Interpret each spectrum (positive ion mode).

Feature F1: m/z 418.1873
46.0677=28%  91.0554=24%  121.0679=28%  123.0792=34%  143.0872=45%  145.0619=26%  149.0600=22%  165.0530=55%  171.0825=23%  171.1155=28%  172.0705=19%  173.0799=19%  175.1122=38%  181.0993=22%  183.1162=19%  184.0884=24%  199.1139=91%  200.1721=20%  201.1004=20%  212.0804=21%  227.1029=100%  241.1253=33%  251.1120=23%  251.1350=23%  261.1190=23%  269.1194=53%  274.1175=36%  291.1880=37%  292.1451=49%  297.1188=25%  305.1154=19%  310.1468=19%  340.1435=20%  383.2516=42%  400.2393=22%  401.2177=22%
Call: Fragments with one fitting formula: 172.0705 C6H10N3O3+, 91.0554 C7H7+. Possible markers: 91.0554 (benzyl or tropylium). Formula: undetermined. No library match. RT 305 s.

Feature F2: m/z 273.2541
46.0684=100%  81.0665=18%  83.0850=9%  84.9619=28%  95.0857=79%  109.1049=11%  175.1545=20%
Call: Fragments with one fitting formula: 95.0857 C7H11+, 83.0850 C6H11+. Formula: undetermined. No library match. RT 307 s.

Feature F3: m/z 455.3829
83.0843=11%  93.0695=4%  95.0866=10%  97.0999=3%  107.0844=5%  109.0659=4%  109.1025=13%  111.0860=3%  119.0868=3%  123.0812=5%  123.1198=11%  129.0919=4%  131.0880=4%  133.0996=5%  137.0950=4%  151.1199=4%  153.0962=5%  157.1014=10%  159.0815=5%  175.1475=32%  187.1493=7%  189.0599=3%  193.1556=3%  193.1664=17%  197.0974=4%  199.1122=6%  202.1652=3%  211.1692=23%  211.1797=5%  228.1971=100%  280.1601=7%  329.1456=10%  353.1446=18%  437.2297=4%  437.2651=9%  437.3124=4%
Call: The ion at 228.1971 would be the monomer if this is a proton-bound dimer. Fragments with one fitting formula: 157.1014 C12H13+, 123.0812 C8H11O+, 95.0866 C7H11+. Formula candidates: C26H51N2O4+, score 0.26. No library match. RT 307 s.

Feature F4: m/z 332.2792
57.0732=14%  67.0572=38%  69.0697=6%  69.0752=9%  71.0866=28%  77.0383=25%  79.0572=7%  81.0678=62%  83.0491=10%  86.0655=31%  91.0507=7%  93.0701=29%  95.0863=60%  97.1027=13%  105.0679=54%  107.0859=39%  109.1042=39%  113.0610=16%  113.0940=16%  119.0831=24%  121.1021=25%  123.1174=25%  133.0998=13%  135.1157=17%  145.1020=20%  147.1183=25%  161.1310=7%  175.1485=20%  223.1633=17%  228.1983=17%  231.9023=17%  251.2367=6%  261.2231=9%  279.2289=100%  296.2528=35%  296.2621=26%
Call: Tentative composition C18H38NO4+. RT 308 s.

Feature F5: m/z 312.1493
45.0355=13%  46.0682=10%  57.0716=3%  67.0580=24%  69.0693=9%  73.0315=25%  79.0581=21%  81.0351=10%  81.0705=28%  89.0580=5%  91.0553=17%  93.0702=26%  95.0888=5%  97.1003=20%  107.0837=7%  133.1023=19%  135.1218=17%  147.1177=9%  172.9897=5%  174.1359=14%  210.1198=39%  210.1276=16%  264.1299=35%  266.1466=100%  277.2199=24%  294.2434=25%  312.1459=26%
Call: Fragments with one fitting formula: 147.1177 C11H15+, 133.1023 C10H13+, 97.1003 C7H13+, 93.0702 C7H9+, 91.0553 C7H7+, 81.0705 C6H9+, 69.0693 C5H9+. Possible markers: 91.0553 (benzyl or tropylium). Formula: undetermined. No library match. RT 309 s.

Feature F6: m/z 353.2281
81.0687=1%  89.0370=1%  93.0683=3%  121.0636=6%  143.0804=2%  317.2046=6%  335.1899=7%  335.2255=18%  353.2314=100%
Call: Tentative composition C18H34NaO5+. This ion alone may not settle the call. RT 309 s.

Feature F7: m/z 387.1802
69.0331=3%  77.0397=6%(C6H5+)  79.0552=4%  83.0488=2%  93.0714=9%  100.1131=2%  103.0554=5%(C8H7+)  105.0698=100%(C8H9+)  121.0642=12%(C8H9O+)  171.0862=2%  239.0514=5%
Call: Likely formula C22H26O6 ([M+H]+, ion C22H27O6+). (p = 0.89). RT 310 s.
Candidates for C22H26O6 [M+H]+, with the chance of each: 0.51 Cc1ccc(C2OC3COC(c4ccc(C)cc4)OC3C(C(O)CO)O2)cc1; 0.05 Cc1ccc(C2OCC(C3OC(c4ccc(C)cc4)OC3C(O)CO)O2)cc1; 0.04 Cc1ccc(C2OCC(C(O)C(O)C3COC(c4ccc(C)cc4)O3)O2)cc1; 0.40 something else

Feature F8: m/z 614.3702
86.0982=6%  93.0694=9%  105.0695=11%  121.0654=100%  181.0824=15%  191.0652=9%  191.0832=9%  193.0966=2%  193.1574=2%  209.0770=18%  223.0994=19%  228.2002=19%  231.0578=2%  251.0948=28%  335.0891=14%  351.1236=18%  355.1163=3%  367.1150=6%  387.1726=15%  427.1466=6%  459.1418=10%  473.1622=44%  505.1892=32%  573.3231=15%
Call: Fragments with one fitting formula: 121.0654 C8H9O+, 105.0695 C8H9+, 93.0694 C7H9+. Formula: undetermined. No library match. RT 310 s.

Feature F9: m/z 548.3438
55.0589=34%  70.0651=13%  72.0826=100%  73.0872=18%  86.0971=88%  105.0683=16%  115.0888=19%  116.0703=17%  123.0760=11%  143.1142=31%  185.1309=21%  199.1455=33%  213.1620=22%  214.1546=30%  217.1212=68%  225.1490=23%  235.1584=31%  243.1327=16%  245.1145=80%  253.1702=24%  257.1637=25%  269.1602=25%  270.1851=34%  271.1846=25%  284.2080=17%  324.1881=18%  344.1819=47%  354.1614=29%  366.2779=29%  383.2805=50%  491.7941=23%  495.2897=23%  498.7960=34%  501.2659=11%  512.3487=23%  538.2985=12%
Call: Fragments with one fitting formula: 116.0703 C5H10NO2+, 86.0971 C5H12N+, 70.0651 C4H8N+. Possible markers: 86.0971 (leucine or isoleucine immonium). Formula: undetermined. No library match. RT 310 s.

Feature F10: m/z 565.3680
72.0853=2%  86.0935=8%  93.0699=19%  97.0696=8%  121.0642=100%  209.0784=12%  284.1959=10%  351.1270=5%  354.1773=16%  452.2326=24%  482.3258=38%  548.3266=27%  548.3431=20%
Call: Mass differences fit NH3 to 548.3431. Fragments with one fitting formula: 93.0699 C7H9+. Formula: undetermined. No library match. RT 312 s.

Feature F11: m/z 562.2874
101.0599=2%  111.0421=5%  129.0570=2%  155.0694=11%(C8H11O3+)  173.0799=30%(C8H13O4+)  183.1027=2%  201.1114=5%(C10H17O4+)  217.1041=3%  227.1270=4%  335.2365=5%(C24H31O+)  345.1563=15%(C16H25O8+)  373.1841=4%  545.2552=100%(C26H41O12+ (NH3 lost))  562.2844=22%(C26H44NO12+ (precursor))
Call: Tentative composition C26H44NO12+. (p = 0.69). RT 312 s.

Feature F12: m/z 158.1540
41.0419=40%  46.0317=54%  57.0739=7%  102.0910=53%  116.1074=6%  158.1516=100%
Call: Mass differences fit C3H6 to 116.1074, C4H8 to 102.0910. Formula: undetermined. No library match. RT 313 s.

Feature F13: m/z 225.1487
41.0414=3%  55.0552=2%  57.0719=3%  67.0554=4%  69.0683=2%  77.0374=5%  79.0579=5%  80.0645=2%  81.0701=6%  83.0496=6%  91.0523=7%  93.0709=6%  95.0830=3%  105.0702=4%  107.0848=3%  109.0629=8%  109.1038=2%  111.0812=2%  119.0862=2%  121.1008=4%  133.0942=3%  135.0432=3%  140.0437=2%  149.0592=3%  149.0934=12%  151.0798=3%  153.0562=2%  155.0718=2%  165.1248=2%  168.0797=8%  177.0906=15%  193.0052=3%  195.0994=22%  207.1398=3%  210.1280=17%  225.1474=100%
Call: Tentative composition C13H21O3+. RT 314 s.

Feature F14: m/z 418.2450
83.0500=9%(C5H7O+)  101.0606=29%(C5H9O2+)  105.0718=7%  111.0434=34%(C6H7O2+)  129.0538=31%(C6H9O3+)  131.0540=6%  154.0764=4%  183.1084=14%  201.1125=83%(C10H17O4+)  311.1450=18%  329.1546=9%  329.1802=3%  401.2235=100%  418.2441=28%(C20H36NO8+ (precursor))
Call: Tentative composition C20H36NO8+. A better scan would help confirm this. (p = 0.85). RT 314 s.

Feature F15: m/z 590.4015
110.0683=6%  178.1314=8%  199.1830=3%  223.1521=2%(C6H19N6O3+)  227.1763=9%(C12H23N2O2+)  250.1710=4%(C19H22+•)  251.1489=7%  251.1635=3%(C15H23O3+)  251.1959=9%(C11H27N2O4+)  291.2106=2%(C22H27+)  346.2189=11%(C13H28N7O4+)  364.2339=17%(C18H30N5O3+)  392.2333=5%(C21H32N2O5+•)  432.2998=3%  449.3179=3%  449.3269=7%  477.2999=1%(C27H37N6O2+)  477.3175=10%(C24H41N6O4+)  505.2917=3%  562.3745=6%(C28H48N7O5+ (C2H4 lost))  562.4031=4%  590.4011=100%(C30H52N7O5+ (precursor))
Call: Likely formula C30H51N7O5 ([M+H]+, ion C30H52N7O5+). (p = 0.74). RT 314 s.

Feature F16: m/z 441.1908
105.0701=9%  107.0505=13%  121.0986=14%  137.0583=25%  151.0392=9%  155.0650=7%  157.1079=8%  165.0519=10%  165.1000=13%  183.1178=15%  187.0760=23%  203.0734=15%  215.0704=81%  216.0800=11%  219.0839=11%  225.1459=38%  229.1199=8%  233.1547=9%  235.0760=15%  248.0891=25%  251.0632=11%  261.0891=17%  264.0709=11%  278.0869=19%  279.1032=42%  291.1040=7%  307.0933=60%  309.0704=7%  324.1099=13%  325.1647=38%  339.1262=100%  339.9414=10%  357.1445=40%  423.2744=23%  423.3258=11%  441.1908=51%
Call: Likely formula C25H28O7 ([M+H]+, ion C25H29O7+). RT 315 s.

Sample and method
Source given for the study: unidentified soil organisms
MS platform: TripleTOF 5600
Study design: Untargeted metabolomics of soil samples was used to study how soil metabolites change under different nitrogen deposition conditions.
Method: positive mode, TripleTOF 5600
Material: soil
Study: Nitrogen deposition soil samples
